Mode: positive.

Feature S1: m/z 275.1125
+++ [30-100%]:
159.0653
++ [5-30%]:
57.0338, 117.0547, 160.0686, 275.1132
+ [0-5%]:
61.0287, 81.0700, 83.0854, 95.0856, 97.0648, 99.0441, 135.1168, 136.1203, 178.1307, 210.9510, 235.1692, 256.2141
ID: Tentative composition C12H19O7+. This scan alone may not settle the call. (p = 0.69). Retention time: 5.2 min.
Annotated peaks: m/z 57.0338 C3H5O+; m/z 117.0547 C5H9O3+; m/z 159.0653 C7H11O4+; m/z 275.1132 C12H19O7+ (precursor)

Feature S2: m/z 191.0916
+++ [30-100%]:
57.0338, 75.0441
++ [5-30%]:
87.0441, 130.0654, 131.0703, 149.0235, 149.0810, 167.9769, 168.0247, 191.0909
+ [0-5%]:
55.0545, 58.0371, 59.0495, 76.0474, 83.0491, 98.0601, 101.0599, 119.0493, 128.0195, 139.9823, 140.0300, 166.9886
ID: Likely formula C8H14O5 ([M+H]+, ion C8H15O5+). (p = 0.78). Retention time: 5.2 min.
Annotated peaks: m/z 57.0338 C3H5O+; m/z 59.0495 C3H7O+; m/z 75.0441 C3H7O2+; m/z 87.0441 C4H7O2+; m/z 131.0703 C6H11O3+ (loss of C2H4O2); m/z 149.0810 C6H13O4+ (loss of C2H2O); m/z 191.0909 C8H15O5+ (precursor)

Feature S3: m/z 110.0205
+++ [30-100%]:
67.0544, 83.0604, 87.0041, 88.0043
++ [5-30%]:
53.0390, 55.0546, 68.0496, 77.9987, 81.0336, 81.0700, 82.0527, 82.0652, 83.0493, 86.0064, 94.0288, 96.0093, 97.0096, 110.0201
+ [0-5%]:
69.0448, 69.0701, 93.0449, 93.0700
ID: Likely magnesium adduct ion: MgC2H4N3O+. This scan alone may not settle the call. (p = 0.89). Retention time: 5.2 min.

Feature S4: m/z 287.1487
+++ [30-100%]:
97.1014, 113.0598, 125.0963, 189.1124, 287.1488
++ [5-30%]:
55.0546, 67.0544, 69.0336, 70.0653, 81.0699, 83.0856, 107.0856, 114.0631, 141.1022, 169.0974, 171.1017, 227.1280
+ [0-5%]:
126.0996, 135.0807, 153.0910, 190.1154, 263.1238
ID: Neutral losses: C2H4O2 to 227.1280, C6H10O5 to 125.0963, C6H12O6 to 107.0856. By mass alone: 171.1017 C9H15O3+, 169.0974 C8H13N2O2+, 141.1022 C7H13N2O+, 125.0963 C8H13O+, 113.0598 C6H9O2+, 107.0856 C8H11+, 97.1014 C7H13+, 83.0856 C6H11+, 81.0699 C6H9+, 70.0653 C4H8N+, 69.0336 C4H5O+, 67.0544 C5H7+, 55.0546 C4H7+. Retention time: 5.2 min.

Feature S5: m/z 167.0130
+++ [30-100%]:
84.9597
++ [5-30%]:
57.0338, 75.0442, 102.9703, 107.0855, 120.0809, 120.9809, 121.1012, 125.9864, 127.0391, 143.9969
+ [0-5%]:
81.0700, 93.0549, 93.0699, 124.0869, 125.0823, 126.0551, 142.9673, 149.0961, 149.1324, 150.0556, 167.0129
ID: Likely calcium adduct ion: CaC5H7N2O2+. (p = 0.86). Retention time: 5.2 min.

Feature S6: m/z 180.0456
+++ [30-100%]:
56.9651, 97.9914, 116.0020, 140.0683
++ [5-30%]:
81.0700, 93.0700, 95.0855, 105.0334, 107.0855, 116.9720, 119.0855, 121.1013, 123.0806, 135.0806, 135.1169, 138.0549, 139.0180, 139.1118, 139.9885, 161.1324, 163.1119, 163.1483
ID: Not annotated. Retention time: 5.2 min.

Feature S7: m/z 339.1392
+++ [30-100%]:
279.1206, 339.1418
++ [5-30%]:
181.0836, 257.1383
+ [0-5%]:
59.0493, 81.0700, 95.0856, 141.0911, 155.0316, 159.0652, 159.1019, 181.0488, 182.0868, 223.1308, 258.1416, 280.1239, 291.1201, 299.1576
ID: By mass alone: 159.0652 C7H11O4+, 95.0856 C7H11+. Retention time: 5.3 min.

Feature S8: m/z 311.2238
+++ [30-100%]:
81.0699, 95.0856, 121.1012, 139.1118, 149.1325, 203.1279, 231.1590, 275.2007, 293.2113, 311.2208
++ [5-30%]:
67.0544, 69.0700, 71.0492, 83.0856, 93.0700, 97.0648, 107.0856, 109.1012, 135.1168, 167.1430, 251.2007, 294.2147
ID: By mass alone: 149.1325 C11H17+, 139.1118 C9H15O+, 135.1168 C10H15+, 121.1012 C9H13+, 109.1012 C8H13+, 107.0856 C8H11+, 97.0648 C6H9O+, 95.0856 C7H11+, 93.0700 C7H9+, 83.0856 C6H11+, 81.0699 C6H9+, 71.0492 C4H7O+, 69.0700 C5H9+, 67.0544 C5H7+. Retention time: 5.3 min.

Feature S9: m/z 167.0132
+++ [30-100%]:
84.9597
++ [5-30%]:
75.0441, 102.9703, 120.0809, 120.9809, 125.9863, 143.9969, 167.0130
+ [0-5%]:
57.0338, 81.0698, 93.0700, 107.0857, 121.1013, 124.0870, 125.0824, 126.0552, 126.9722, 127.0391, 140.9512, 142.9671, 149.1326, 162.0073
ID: Likely inorganic or metal-containing ion. (p = 0.80). Retention time: 5.3 min.

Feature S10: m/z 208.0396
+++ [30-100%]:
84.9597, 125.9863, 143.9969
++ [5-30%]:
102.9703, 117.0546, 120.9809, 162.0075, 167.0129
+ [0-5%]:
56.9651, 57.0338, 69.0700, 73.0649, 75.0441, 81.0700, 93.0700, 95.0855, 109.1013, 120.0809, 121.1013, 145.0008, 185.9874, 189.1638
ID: Likely calcium adduct ion: CaC7H10N3O2+. (p = 0.63). Retention time: 5.4 min.

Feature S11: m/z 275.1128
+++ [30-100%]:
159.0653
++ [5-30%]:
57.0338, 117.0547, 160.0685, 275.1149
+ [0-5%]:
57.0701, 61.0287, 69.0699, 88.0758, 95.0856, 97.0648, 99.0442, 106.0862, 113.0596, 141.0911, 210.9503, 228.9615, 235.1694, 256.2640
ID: Tentative composition C12H19O7+. The call may need more than this one scan. (p = 0.58). Retention time: 5.4 min.
Annotated peaks: m/z 57.0338 C3H5O+; m/z 117.0547 C5H9O3+; m/z 159.0653 C7H11O4+; m/z 275.1149 C12H19O7+ (precursor)

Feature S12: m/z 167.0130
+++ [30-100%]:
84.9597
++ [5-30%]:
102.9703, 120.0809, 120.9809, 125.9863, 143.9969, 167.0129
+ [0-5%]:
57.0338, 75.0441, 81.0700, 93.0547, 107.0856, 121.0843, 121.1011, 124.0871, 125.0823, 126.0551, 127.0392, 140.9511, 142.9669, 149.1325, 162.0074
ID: Likely inorganic or metal-containing ion. (p = 0.80). Retention time: 5.4 min.

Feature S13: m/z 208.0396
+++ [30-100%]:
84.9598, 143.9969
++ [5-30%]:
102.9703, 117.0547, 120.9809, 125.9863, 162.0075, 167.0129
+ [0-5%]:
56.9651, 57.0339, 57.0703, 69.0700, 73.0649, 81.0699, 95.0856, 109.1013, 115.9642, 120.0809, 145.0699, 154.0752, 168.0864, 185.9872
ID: Likely calcium adduct ion: CaC7H10N3O2+. (p = 0.63). Retention time: 5.5 min.

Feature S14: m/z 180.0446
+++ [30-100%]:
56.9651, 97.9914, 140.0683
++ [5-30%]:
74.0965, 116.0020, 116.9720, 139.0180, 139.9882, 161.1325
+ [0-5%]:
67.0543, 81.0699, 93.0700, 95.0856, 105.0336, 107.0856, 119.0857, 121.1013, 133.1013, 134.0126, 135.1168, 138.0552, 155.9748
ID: Not annotated. Retention time: 5.5 min.

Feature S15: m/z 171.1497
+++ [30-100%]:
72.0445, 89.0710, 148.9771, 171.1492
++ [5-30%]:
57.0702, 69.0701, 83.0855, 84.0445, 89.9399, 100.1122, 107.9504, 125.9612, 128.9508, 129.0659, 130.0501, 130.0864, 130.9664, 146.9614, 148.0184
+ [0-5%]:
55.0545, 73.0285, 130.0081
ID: Tentatively 3-Cyclohexyl-1,1-dimethylurea, CN(C)C(=O)NC1CCCCC1 or a related isomer (C9H18N2O, [M+H]+). Retention time: 5.5 min.

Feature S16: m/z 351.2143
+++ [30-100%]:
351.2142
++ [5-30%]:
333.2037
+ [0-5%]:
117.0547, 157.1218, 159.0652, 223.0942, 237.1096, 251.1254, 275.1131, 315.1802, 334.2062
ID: Tentative composition C18H32NaO5+. (p = 0.84). Retention time: 5.5 min.
Annotated peaks: m/z 117.0547 C5H9O3+; m/z 157.1218 C9H17O2+; m/z 159.0652 C7H11O4+; m/z 223.0942 C10H16NaO4+; m/z 237.1096 C11H18NaO4+; m/z 251.1254 C12H20NaO4+; m/z 333.2037 C18H30NaO4+ (loss of H2O); m/z 351.2142 C18H32NaO5+ (precursor)

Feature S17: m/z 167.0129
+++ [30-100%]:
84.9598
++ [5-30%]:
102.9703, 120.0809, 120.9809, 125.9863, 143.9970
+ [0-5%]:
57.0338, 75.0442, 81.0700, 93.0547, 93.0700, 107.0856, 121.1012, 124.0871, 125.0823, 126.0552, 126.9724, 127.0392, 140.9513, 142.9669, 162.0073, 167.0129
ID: Likely inorganic or metal-containing ion. (p = 0.80). Retention time: 5.6 min.

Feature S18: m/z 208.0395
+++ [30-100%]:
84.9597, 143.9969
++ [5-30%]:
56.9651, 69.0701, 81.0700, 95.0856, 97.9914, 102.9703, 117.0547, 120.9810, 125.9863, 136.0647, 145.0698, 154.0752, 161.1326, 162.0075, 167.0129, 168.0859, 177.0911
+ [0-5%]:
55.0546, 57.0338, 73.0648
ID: By mass alone: 117.0547 C5H9O3+. Retention time: 5.6 min.

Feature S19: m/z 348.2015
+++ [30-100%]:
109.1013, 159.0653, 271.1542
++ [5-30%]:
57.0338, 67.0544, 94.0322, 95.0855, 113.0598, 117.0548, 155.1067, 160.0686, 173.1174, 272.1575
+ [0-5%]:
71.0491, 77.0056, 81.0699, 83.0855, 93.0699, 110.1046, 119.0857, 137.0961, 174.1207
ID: Tentative composition C16H30NO7+. Retention time: 5.6 min.
Annotated peaks: m/z 57.0338 C3H5O+; m/z 67.0544 C5H7+; m/z 81.0699 C6H9+; m/z 95.0855 C7H11+; m/z 109.1013 C8H13+; m/z 113.0598 C6H9O2+; m/z 117.0548 C5H9O3+; m/z 155.1067 C9H15O2+; m/z 159.0653 C7H11O4+; m/z 173.1174 C9H17O3+; m/z 271.1542 C14H23O5+ (loss of C2H7NO2)

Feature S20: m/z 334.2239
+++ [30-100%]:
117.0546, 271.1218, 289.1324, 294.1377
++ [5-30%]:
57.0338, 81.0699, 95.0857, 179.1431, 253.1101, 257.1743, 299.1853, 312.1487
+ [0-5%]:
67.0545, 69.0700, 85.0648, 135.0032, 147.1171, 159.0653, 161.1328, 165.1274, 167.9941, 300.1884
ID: By mass alone: 117.0546 C5H9O3+, 95.0857 C7H11+, 81.0699 C6H9+, 57.0338 C3H5O+. Retention time: 5.6 min.

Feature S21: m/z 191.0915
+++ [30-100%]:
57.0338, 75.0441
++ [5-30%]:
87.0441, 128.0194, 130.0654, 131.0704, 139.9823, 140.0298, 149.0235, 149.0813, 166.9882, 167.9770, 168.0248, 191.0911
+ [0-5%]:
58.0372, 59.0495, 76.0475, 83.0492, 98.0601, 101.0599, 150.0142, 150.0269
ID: Likely formula C8H14O5 ([M+H]+, ion C8H15O5+). (p = 0.78). Retention time: 5.7 min.
Annotated peaks: m/z 57.0338 C3H5O+; m/z 59.0495 C3H7O+; m/z 75.0441 C3H7O2+; m/z 87.0441 C4H7O2+; m/z 131.0704 C6H11O3+ (loss of C2H4O2); m/z 149.0813 C6H13O4+ (loss of C2H2O); m/z 191.0911 C8H15O5+ (precursor)

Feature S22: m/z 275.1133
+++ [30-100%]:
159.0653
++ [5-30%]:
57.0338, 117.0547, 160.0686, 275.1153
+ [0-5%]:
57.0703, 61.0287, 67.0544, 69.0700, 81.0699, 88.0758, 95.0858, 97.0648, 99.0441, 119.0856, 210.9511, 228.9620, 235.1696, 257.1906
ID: Formula candidates: C12H19O7+ (score 0.51, explains 76%). The first would be C12H18O7 as [M+H]+. Under C12H19O7+: peaks explained: 159.0653 C7H11O4+, 117.0547 C5H9O3+, 57.0338 C3H5O+. Retention time: 5.7 min.

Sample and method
Source: Baboon
Instrument: Q Exactive
Preparation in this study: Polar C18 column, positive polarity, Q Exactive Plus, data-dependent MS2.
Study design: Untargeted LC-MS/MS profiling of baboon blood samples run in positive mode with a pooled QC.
Material: blood
Method: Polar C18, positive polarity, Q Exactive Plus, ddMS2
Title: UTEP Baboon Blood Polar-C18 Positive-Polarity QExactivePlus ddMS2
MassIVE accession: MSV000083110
